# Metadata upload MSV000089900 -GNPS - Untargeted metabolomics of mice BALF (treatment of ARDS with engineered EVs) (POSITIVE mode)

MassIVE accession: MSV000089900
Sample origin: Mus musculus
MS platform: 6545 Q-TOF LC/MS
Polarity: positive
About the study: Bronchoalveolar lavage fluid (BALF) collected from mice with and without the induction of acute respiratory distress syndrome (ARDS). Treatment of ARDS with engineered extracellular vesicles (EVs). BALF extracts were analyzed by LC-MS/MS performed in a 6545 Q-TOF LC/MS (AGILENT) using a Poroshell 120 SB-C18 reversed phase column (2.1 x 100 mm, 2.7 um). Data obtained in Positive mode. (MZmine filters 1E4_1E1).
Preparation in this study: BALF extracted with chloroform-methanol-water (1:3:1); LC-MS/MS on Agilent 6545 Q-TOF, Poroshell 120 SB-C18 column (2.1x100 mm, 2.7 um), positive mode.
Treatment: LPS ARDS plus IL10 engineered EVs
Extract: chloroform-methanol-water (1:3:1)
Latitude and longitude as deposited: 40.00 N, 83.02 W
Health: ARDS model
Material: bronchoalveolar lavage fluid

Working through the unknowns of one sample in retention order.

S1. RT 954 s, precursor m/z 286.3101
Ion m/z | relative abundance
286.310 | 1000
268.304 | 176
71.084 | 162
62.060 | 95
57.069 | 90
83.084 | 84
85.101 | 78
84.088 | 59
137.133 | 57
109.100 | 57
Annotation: Ion formula C18H40NO+; adduct and structure open. A better scan would help confirm this.
Fragment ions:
- 57.069 = C4H9+
- 62.060 = C2H8NO+
- 71.084 = C5H11+
- 83.084 = C6H11+
- 85.101 = C6H13+
- 109.100 = C8H13+ (C10H27NO lost)
- 137.133 = C10H17+ (C8H23NO lost)
- 286.310 = precursor

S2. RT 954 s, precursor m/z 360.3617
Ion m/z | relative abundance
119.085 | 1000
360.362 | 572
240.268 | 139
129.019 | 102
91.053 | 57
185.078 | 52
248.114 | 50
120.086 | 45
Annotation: Ion formula C25H46N+; adduct and structure open. A better scan would help confirm this.
Fragment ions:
- 91.053 = C7H7+
- 119.085 = C9H11+
- 240.268 = C16H34N+ (C9H12 lost)
- 360.362 = precursor

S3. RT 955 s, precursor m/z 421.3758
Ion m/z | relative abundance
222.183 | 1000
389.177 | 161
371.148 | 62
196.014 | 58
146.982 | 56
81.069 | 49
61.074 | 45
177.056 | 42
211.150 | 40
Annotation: [2M+Na]+ of C12H25NO; a weak lead is Dodecanamide, CCCCCCCCCCCC(N)=O or something close to it. Class: Fatty Acyls. This ion alone may not settle the call.
Fragment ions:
- 61.074 = C2H9N2+

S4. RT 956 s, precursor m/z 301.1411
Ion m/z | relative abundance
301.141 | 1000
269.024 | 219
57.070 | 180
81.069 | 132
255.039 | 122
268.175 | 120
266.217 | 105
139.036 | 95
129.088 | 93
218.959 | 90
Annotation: Ion formula probably C16H22NaO4+. A better scan would help confirm this.

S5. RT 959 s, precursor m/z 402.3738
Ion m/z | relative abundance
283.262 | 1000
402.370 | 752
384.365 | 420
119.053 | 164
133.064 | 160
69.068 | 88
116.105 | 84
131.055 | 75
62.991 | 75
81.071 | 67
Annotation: Unassigned.

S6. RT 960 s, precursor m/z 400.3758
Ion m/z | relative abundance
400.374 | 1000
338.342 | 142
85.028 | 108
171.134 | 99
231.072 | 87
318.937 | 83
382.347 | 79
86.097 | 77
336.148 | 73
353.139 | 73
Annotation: No confident match or formula.

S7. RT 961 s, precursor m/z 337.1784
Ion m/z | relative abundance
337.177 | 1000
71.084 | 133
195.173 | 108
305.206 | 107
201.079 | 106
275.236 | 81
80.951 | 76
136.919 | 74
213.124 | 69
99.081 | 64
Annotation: Ion formula C20H26NaO3+; adduct and structure open. This ion alone may not settle the call.

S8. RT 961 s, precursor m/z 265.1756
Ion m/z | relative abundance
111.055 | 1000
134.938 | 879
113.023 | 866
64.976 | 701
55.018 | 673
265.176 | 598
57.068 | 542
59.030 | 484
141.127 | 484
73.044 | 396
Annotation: Unassigned.

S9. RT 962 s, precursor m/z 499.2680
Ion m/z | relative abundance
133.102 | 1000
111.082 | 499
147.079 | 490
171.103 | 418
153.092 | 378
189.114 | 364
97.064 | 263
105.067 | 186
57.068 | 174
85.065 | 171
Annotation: Ion formula probably C29H39O7+.

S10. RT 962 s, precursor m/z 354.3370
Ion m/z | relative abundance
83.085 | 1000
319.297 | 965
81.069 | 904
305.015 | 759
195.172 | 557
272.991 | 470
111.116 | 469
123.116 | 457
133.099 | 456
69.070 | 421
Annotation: Ion formula probably C22H44NO2+.
Fragment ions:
- 69.070 = C5H9+
- 81.069 = C6H9+
- 83.085 = C6H11+
- 111.116 = C8H15+
- 123.116 = C9H15+
- 133.099 = C10H13+
- 195.172 = C13H23O+ (C9H21NO lost)
- 319.297 = C22H39O+ (H2O + NH3 lost)

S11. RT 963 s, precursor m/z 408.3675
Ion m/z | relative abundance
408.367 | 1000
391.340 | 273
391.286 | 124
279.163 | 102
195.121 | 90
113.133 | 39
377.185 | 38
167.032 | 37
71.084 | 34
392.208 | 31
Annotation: [M+NH4]+ of C22H46O5; a weak lead is 2-[2-[2-(2-tetradecoxyethoxy)ethoxy]ethoxy]ethanol, CCCCCCCCCCCCCCOCCOCCOCCOCCO or something close to it. Class: Organooxygen compounds. A better scan would help confirm this.
Structure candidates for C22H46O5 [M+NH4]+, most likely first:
- 2-[2-[2-(2-tetradecoxyethoxy)ethoxy]ethoxy]ethanol, CCCCCCCCCCCCCCOCCOCCOCCOCCO 59%
- something else 41%
Fragment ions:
- 71.084 = C5H11+
- 113.133 = C8H17+
- 195.121 = C8H19O5+
- 391.340 = C22H47O5+ (NH3 lost)
- 408.367 = precursor

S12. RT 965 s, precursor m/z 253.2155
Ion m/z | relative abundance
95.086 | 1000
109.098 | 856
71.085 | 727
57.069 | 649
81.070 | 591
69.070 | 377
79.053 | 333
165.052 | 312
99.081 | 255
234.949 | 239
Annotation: Ion formula probably C16H29O2+.
Fragment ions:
- 57.069 = C4H9+ (C12H20O2 lost)
- 69.070 = C5H9+ (C11H20O2 lost)
- 71.085 = C5H11+ (C11H18O2 lost)
- 79.053 = C6H7+ (C10H22O2 lost)
- 81.070 = C6H9+ (C10H20O2 lost)
- 95.086 = C7H11+ (C9H18O2 lost)
- 99.081 = C6H11O+ (C10H18O lost)

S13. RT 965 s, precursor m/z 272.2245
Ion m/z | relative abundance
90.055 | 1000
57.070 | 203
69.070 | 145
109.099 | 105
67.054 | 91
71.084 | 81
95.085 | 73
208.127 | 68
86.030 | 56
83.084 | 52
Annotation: No confident match or formula.

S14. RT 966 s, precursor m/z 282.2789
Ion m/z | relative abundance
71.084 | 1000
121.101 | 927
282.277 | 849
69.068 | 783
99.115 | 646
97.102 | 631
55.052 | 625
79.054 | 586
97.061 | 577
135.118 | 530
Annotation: Ion formula C18H36NO+; adduct and structure open.

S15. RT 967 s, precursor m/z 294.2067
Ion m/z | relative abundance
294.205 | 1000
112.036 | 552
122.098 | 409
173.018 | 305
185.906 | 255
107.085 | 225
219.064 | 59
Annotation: Ion formula probably C17H28NO3+. A better scan would help confirm this.

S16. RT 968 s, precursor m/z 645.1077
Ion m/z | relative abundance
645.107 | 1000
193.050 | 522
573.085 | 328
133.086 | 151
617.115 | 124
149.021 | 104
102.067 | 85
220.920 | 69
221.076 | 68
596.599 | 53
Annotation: Mass differences fit CO to 617.115.

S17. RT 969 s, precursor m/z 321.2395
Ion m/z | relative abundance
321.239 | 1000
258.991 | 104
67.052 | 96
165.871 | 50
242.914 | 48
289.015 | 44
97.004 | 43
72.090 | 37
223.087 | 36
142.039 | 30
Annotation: Ion formula C18H34NaO3+; adduct and structure open. This ion alone may not settle the call.

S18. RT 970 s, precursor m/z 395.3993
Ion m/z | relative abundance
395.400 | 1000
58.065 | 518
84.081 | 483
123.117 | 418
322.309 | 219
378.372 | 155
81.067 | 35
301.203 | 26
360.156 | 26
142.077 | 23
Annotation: [M+H]+ of C25H50N2O; a weak lead is N-(2,2,6,6-tetramethylpiperidin-4-yl)hexadecanamide, CCCCCCCCCCCCCCCC(=O)NC1CC(C)(C)NC(C)(C)C1 or something close to it. Class: Fatty Acyls.
Structure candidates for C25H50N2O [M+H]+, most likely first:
- N-(2,2,6,6-tetramethylpiperidin-4-yl)hexadecanamide, CCCCCCCCCCCCCCCC(=O)NC1CC(C)(C)NC(C)(C)C1 69%
- something else 31%
Fragment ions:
- 58.065 = C3H8N+
- 84.081 = C5H10N+
- 123.117 = C9H15+
- 322.309 = C21H40NO+ (C4H11N lost)
- 378.372 = C25H48NO+ (NH3 lost)
- 395.400 = precursor

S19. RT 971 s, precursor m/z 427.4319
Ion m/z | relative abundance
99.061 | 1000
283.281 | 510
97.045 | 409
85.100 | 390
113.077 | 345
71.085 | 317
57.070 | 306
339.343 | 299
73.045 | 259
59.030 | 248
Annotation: No confident match or formula.

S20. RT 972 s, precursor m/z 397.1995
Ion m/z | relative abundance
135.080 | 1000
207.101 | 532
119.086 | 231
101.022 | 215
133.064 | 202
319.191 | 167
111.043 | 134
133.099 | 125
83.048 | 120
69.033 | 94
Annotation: Ion formula probably C24H29O5+. A better scan would help confirm this.
Fragment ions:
- 69.033 = C4H5O+
- 83.048 = C5H7O+
- 101.022 = C4H5O3+
- 111.043 = C6H7O2+
- 119.086 = C9H11+
- 133.064 = C9H9O+
- 133.099 = C10H13+
- 135.080 = C9H11O+
- 207.101 = C12H15O3+ (C12H14O2 lost)

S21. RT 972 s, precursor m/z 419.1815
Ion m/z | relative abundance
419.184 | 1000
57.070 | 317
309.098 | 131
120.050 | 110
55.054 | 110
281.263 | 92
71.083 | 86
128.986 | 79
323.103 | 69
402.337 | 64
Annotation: Ion formula probably C24H28NaO5+. This ion alone may not settle the call.

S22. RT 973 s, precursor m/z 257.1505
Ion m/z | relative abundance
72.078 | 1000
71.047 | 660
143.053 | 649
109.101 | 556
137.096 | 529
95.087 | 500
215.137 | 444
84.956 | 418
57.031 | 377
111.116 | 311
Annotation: Unknown.

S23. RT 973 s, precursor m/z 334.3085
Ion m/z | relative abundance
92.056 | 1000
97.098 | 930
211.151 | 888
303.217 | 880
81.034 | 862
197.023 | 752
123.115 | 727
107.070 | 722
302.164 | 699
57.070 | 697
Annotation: Not annotated.

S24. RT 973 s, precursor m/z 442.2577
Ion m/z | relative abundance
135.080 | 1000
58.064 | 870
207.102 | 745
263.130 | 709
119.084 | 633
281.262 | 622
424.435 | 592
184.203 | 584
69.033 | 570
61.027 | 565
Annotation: No confident match or formula.

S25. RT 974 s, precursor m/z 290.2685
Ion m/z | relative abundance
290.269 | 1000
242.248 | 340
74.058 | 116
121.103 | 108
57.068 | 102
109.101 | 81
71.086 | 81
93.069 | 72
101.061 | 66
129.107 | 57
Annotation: Ion formula probably C16H36NO3+.
Structure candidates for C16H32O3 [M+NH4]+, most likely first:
- hydroxyhexadecanoate, CCCCCCCCCCCCCCC(O)C(=O)O 10%
- Hexadecanoic acid, 8-hydroxy-, (S)-, CCCCCCCCC(O)CCCCCCC(=O)O 6%
- 7-hydroxyhexadecanoic acid, CCCCCCCCCC(O)CCCCCC(=O)O 4%
- 9-hydroxyhexadecanoic acid, CCCCCCCC(O)CCCCCCCC(=O)O 4%
- something else 76%
Fragment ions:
- 57.068 = C4H9+
- 71.086 = C5H11+
- 74.058 = C3H8NO+
- 93.069 = C7H9+ (C9H27NO3 lost)
- 109.101 = C8H13+ (C8H23NO3 lost)
- 242.248 = C15H32NO+ (CH4O2 lost)
- 290.269 = precursor

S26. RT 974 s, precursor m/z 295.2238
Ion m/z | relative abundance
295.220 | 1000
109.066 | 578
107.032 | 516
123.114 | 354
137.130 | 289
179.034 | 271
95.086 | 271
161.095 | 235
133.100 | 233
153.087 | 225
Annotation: Not annotated.

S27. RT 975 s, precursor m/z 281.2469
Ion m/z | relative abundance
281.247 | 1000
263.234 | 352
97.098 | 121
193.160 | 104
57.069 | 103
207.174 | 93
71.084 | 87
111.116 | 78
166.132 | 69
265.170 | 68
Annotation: C18H33O2+; most likely C18H32O2 as [M+H]+. No structure assigned.
Fragment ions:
- 57.069 = C4H9+
- 71.084 = C5H11+
- 111.116 = C8H15+ (C10H18O2 lost)
- 207.174 = C14H23O+ (C4H10O lost)
- 263.234 = C18H31O+ (H2O lost)
- 281.247 = precursor

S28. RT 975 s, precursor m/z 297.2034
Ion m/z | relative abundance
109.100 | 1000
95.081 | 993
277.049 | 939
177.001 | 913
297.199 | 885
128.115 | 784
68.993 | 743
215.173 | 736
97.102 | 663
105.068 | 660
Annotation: No confident match or formula.

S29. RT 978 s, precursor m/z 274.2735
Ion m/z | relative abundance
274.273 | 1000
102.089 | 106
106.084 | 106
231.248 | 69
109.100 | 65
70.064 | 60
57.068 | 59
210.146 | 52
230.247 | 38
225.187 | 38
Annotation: Ion formula C16H36NO2+; adduct and structure open.

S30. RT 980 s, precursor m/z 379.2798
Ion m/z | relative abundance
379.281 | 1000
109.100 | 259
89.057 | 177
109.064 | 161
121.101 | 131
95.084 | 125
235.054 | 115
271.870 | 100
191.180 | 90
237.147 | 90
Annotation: Ion formula probably C21H40NaO4+. This ion alone may not settle the call.

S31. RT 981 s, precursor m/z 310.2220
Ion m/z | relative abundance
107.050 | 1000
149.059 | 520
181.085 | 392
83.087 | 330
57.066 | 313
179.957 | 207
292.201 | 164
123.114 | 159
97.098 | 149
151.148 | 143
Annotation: No confident match or formula.

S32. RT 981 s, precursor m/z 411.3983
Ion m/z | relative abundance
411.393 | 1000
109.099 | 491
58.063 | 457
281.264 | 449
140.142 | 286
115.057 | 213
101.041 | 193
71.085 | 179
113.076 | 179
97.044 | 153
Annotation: Unknown.

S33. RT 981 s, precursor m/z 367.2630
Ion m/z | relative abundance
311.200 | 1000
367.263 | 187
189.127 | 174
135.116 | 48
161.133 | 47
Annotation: Ion formula probably C25H35O2+.
Fragment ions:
- 135.116 = C10H15+
- 161.133 = C12H17+
- 189.127 = C13H17O+ (C12H18O lost)
- 311.200 = C21H27O2+ (C4H8 lost)
- 367.263 = precursor

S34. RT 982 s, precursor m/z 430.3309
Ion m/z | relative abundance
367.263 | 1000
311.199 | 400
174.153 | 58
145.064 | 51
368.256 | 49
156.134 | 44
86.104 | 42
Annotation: Ion formula probably C27H44NO3+.
Fragment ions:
- 145.064 = C10H9O+
- 367.263 = C25H35O2+ (C2H9NO lost)
- 368.256 = C24H34NO2+ (C3H10O lost)
